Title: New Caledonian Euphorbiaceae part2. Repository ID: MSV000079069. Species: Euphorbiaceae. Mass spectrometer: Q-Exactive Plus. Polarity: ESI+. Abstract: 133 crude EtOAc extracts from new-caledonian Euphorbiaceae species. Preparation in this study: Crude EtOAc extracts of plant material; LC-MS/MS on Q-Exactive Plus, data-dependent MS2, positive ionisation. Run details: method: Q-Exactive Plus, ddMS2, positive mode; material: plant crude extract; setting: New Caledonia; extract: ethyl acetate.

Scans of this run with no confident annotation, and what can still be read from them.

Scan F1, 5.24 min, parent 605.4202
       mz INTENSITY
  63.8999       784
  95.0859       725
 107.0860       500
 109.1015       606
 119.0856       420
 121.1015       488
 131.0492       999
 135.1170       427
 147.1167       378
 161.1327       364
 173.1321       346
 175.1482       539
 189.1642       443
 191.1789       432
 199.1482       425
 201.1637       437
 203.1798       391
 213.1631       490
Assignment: By mass alone: 109.1015 C8H13+, 107.0860 C8H11+, 95.0859 C7H11+. No confident formula. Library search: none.

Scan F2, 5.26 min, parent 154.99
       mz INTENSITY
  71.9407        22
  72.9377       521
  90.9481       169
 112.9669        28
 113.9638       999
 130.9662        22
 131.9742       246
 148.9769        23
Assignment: Likely inorganic or metal-containing ion. (p = 0.80)

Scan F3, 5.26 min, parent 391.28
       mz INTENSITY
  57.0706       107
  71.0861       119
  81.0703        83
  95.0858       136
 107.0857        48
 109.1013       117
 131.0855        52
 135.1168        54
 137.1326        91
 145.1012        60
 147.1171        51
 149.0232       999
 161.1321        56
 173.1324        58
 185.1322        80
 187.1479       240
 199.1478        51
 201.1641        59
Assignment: By mass alone: 149.0232 C8H5O3+, 95.0858 C7H11+, 71.0861 C5H11+. No confident formula. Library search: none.

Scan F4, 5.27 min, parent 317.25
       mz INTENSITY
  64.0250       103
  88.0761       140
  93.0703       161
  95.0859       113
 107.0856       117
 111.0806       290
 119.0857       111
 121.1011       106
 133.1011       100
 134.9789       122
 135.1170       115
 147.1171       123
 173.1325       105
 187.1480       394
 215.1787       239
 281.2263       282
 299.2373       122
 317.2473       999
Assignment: By mass alone: 111.0806 C7H11O+, 93.0703 C7H9+, 88.0761 C4H10NO+. No confident formula. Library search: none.

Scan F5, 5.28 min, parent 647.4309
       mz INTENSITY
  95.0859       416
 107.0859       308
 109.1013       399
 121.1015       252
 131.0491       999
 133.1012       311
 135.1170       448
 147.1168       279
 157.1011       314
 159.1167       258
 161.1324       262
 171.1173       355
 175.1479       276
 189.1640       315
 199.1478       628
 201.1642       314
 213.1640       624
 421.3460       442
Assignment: By mass alone: 135.1170 C10H15+, 109.1013 C8H13+, 95.0859 C7H11+. No confident formula. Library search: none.

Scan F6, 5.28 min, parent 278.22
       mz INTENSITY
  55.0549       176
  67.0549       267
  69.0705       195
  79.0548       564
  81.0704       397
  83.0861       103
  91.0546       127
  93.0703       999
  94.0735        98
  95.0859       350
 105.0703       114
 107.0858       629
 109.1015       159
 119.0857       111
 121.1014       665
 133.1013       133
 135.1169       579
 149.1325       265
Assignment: Best ion formula, uncertain: C18H29O2+. The selected precursor is its M+1 isotope peak. (p = 0.66)

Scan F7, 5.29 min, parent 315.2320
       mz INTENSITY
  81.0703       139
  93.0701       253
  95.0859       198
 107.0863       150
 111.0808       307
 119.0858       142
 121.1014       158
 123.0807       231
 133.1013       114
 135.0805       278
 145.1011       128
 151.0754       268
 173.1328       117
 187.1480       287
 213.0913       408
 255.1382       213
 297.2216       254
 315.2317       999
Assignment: By mass alone: 135.0805 C9H11O+, 111.0808 C7H11O+, 93.0701 C7H9+. No confident formula. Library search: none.

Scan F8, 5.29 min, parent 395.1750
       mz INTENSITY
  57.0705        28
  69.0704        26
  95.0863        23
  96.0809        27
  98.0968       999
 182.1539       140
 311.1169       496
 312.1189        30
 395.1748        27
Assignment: By mass alone: 98.0968 C6H12N+. No confident formula. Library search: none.

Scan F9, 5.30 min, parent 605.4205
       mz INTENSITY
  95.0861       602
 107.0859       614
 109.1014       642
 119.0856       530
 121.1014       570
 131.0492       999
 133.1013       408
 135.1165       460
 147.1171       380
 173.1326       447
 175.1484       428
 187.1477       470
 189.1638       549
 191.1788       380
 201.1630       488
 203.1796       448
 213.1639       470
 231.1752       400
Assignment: By mass alone: 109.1014 C8H13+, 107.0859 C8H11+, 95.0861 C7H11+. No confident formula. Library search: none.

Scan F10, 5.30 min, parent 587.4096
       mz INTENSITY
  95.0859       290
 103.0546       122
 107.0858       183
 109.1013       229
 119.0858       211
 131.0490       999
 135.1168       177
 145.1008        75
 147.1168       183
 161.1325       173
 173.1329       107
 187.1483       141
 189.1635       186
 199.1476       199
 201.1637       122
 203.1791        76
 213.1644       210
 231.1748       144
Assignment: By mass alone: 119.0858 C9H11+, 109.1013 C8H13+, 95.0859 C7H11+. No confident formula. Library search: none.

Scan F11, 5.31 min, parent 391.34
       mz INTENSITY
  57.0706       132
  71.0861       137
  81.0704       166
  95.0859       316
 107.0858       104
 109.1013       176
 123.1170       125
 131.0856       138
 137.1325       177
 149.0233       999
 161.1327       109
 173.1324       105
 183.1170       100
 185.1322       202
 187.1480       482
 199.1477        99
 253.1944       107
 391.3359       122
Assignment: By mass alone: 137.1325 C10H17+, 109.1013 C8H13+, 95.0859 C7H11+. No confident formula. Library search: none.

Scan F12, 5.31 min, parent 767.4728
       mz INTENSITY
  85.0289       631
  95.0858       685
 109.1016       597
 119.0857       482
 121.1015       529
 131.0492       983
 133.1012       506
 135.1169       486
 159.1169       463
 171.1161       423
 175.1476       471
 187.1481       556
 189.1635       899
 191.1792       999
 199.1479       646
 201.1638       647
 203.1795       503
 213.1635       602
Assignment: By mass alone: 109.1016 C8H13+, 95.0858 C7H11+, 85.0289 C4H5O2+. No confident formula. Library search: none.

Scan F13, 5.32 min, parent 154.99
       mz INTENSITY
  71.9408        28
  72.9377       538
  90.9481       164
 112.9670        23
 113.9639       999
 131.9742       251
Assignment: Likely inorganic or metal-containing ion. (p = 0.80)

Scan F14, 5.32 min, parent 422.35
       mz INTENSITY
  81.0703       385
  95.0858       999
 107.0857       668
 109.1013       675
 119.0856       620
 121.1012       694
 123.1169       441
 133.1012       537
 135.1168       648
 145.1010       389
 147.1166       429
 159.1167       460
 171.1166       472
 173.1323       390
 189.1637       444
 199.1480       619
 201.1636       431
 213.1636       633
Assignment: By mass alone: 109.1013 C8H13+, 107.0857 C8H11+, 95.0858 C7H11+. No confident formula. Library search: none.

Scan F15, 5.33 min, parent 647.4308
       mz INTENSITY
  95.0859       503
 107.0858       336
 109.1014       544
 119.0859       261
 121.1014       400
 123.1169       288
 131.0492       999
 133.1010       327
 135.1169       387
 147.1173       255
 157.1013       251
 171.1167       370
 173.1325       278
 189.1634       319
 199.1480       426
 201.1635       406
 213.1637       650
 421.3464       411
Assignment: By mass alone: 135.1169 C10H15+, 109.1014 C8H13+, 95.0859 C7H11+. No confident formula. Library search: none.

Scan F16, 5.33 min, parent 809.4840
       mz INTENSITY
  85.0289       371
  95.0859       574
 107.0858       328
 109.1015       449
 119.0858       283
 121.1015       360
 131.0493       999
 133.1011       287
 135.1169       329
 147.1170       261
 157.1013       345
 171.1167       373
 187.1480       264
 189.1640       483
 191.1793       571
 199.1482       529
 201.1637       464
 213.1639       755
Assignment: By mass alone: 171.1167 C13H15+, 109.1015 C8H13+, 95.0859 C7H11+. No confident formula. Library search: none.

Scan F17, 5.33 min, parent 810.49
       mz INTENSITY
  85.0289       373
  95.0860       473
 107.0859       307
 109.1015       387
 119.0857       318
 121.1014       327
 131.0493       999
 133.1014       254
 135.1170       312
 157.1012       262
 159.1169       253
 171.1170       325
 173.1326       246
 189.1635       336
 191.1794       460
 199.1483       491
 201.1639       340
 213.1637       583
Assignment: Best ion formula, uncertain: C47H69O11+. The selected precursor is its M+1 isotope peak. (p = 0.82)

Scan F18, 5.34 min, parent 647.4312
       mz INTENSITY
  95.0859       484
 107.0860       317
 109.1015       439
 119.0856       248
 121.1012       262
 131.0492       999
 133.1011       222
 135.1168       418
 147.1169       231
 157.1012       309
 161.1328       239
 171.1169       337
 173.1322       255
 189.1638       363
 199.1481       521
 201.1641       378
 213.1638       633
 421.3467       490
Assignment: By mass alone: 135.1168 C10H15+, 109.1015 C8H13+, 95.0859 C7H11+. No confident formula. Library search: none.

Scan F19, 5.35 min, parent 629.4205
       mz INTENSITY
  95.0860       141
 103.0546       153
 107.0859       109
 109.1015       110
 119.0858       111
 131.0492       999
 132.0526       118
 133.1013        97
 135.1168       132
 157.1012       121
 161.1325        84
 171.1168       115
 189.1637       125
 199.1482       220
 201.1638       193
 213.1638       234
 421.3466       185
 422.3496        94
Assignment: By mass alone: 135.1168 C10H15+, 103.0546 C8H7+, 95.0860 C7H11+. No confident formula. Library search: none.

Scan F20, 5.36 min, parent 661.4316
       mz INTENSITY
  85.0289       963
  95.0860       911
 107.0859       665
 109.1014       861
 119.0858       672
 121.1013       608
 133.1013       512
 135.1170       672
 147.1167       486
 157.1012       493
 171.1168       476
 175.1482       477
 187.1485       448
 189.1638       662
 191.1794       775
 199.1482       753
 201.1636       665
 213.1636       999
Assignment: By mass alone: 109.1014 C8H13+, 95.0860 C7H11+, 85.0289 C4H5O2+. No confident formula. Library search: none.

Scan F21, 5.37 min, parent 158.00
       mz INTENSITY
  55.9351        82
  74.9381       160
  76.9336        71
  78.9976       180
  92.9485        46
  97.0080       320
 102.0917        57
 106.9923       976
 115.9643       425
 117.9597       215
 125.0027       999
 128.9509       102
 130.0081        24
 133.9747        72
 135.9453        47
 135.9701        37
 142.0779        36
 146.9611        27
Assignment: Likely inorganic or metal-containing ion. This scan alone may not settle the call. (p = 0.78)

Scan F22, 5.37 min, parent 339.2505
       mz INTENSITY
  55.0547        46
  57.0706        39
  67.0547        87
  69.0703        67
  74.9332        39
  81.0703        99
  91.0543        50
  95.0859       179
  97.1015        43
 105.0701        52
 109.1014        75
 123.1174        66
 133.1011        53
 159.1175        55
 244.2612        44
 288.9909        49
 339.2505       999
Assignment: By mass alone: 95.0859 C7H11+, 81.0703 C6H9+, 67.0547 C5H7+. No confident formula. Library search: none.

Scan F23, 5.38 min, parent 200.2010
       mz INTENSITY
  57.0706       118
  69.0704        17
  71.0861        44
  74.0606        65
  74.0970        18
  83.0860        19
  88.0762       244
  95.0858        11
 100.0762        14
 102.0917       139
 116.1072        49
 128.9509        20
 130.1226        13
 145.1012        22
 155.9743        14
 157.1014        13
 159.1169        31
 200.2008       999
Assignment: By mass alone: 102.0917 C5H12NO+, 88.0762 C4H10NO+, 74.0606 C3H8NO+. No confident formula. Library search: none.

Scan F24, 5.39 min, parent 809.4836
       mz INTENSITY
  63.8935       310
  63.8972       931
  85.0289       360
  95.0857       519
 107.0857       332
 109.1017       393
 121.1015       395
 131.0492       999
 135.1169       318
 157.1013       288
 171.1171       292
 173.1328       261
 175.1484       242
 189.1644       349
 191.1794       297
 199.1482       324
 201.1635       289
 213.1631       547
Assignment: By mass alone: 109.1017 C8H13+, 95.0857 C7H11+, 85.0289 C4H5O2+. No confident formula. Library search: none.

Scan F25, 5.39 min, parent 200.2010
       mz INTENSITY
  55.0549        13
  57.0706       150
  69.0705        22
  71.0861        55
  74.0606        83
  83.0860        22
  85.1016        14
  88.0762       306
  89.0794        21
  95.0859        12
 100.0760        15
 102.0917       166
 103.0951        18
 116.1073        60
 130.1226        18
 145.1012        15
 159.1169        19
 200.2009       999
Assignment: By mass alone: 102.0917 C5H12NO+, 88.0762 C4H10NO+, 74.0606 C3H8NO+. No confident formula. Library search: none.
